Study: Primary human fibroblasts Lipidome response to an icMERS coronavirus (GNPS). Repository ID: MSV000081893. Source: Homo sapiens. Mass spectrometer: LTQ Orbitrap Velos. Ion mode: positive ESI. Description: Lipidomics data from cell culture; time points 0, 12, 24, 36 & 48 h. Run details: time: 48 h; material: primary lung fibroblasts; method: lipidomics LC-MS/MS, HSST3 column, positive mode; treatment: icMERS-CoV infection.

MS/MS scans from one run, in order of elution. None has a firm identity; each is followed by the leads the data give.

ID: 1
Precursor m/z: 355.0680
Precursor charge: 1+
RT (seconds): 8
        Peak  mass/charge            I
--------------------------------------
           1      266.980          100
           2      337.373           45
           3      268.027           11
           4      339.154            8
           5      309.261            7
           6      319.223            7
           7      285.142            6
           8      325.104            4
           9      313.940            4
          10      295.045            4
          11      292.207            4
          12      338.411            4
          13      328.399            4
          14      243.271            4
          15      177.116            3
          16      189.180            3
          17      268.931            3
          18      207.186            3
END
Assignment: Reads as siloxane background ion. This scan alone may not settle the call.

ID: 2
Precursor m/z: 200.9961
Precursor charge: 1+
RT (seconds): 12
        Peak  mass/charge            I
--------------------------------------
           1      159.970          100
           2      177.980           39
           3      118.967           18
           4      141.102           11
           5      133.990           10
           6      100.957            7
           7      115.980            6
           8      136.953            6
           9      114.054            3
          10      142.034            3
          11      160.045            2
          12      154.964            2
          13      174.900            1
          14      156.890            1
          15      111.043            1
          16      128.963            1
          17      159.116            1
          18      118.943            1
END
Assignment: Reads as inorganic or metal-containing ion.

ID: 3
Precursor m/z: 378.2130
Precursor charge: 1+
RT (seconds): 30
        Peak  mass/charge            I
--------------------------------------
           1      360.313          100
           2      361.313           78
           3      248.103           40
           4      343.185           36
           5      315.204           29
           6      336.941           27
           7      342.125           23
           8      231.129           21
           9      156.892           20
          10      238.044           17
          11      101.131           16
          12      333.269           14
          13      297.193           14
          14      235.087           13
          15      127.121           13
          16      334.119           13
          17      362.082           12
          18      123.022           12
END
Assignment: Small ions: 127.121 C7H15N2+, 101.131 C7H17+.

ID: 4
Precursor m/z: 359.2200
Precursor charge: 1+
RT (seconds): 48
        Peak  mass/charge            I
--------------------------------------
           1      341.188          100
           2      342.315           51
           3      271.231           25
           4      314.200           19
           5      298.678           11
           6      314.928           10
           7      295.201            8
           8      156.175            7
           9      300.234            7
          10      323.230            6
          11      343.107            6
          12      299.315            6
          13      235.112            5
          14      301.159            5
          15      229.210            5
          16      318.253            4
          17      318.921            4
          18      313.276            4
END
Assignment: Neutral losses: CH3NO to 314.200. Small ions: 156.175 C10H22N+.

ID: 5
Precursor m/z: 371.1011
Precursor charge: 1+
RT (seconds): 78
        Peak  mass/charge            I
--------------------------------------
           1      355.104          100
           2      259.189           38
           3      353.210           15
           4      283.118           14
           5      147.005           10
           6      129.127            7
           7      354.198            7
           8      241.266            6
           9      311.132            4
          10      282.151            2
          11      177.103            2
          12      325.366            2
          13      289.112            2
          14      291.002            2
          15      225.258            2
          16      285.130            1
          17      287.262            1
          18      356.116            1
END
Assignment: Reads as siloxane background ion. This scan alone may not settle the call.

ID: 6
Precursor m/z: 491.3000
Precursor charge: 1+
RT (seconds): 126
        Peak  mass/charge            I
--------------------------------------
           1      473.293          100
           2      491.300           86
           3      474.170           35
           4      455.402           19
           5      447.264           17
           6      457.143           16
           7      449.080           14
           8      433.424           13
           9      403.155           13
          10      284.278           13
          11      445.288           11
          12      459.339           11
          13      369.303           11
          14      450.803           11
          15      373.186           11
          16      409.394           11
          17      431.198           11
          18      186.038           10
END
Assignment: Best ion formula, uncertain: C28H43O7+.

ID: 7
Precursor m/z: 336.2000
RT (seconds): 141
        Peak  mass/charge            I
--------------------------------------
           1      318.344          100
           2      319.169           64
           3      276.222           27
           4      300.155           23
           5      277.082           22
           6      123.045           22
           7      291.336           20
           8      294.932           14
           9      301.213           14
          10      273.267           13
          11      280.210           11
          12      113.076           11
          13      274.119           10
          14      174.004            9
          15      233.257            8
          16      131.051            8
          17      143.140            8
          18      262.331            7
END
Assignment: Best ion formula, uncertain: C15H30NO7+. Another ion of the same compound would help confirm this. Much of the strong signal is not assigned to this ion.

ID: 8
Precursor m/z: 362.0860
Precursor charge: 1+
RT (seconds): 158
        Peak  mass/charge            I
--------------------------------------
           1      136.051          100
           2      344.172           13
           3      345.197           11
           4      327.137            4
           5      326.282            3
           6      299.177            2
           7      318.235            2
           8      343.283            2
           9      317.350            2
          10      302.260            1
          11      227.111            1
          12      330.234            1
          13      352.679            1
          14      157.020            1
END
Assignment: Ranked ion formulas (unconfirmed): C17H16NO8+, score 0.19.

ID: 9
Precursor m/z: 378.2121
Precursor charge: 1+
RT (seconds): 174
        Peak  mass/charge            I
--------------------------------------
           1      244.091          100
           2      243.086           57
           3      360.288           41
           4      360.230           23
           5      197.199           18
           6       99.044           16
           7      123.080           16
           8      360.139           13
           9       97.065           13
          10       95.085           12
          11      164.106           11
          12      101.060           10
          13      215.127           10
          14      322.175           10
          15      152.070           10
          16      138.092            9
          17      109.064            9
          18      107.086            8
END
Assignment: Best ion formula, uncertain: C17H32NO8+. The call may need more than this one scan.

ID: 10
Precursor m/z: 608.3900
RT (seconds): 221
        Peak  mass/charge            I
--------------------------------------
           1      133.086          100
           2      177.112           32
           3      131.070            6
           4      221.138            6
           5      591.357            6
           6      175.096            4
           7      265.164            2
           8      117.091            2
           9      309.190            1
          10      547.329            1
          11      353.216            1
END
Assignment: Ranked ion formulas (unconfirmed): C32H54N3O8+, score 0.09.

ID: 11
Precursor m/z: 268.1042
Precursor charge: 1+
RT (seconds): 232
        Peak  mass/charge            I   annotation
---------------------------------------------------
           1      136.058          100
           2      251.151           27
           3      250.174           17
           4      209.174            9
           5      197.102            8 C8H13N4O2+ (loss of C2HNO2)
           6      236.209            6
           7      210.087            5 C9H12N3O3+ (loss of CH2N2O)
           8      208.119            3
           9      232.211            3
          10      198.223            3
          11      222.253            2
          12      249.146            2
          13      211.131            2
          14      117.129            2
          15      162.152            1
          16      219.189            1
          17      169.145            1
          18      192.185            1
END
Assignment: Best ion formula, uncertain: C10H14N5O4+.

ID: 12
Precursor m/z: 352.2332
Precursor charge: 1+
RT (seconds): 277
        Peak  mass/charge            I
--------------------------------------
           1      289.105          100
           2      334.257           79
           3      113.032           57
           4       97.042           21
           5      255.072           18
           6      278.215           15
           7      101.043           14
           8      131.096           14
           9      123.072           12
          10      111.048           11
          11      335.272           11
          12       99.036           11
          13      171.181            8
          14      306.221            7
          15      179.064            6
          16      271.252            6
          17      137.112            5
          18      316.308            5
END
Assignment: The ion is C16H34NO7+. This scan alone may not settle the call. Much of the strong signal is not assigned to this ion.

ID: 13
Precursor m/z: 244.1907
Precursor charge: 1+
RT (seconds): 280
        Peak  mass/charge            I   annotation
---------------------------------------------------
           1      244.190          100 C13H26NO3+ (precursor)
           2      102.091           22   C5H12NO+
           3      115.039           16    C5H7O3+
           4      209.117           10
           5      123.117           10     C9H15+
           6      130.086            8  C6H12NO2+
           7      226.179            7 C13H24NO2+ (loss of H2O)
           8      144.102            6  C7H14NO2+
           9      227.127            6
          10      184.096            4
          11       98.060            4    C5H8NO+
          12      227.182            4
          13      112.075            3   C6H10NO+
          14      230.101            3
          15      226.216            3
          16      181.122            3 C11H17O2+ (loss of C2H9NO)
          17      123.080            3    C8H11O+
          18      167.106            3 C10H15O2+ (loss of C3H11NO)
END
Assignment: Ion C13H26NO3+, likely [M+H]+ of C13H25NO3; structure open.

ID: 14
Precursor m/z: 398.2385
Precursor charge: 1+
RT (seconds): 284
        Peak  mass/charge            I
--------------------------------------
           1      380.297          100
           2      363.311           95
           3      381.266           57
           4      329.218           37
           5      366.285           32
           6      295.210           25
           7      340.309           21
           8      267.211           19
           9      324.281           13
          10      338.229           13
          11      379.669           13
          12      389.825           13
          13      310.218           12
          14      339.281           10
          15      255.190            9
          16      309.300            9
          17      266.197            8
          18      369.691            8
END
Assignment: Best ion formula, uncertain: C17H36NO9+. Another ion of the same compound would help confirm this. Much of the strong signal is not assigned to this ion.

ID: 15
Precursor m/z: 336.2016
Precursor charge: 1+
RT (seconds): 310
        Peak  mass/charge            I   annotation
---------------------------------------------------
           1      318.193          100 C16H24N5O2+ (loss of H2O)
           2      319.176           40 C16H23N4O3+ (loss of NH3)
           3      301.127           22
           4      236.130           10
           5       99.044           10    C5H7O2+
           6      115.081           10
           7      245.166            9 C15H21N2O+ (loss of CH5N3O2)
           8      304.181            9
           9      300.225            8
          10      123.130            8
          11      111.090            8
          12      101.085            7
          13      262.249            7
          14       97.109            7
          15      141.078            7
          16      131.039            7
          17      273.187            7
          18      290.216            6
END
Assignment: Best ion formula, uncertain: C16H26N5O3+.
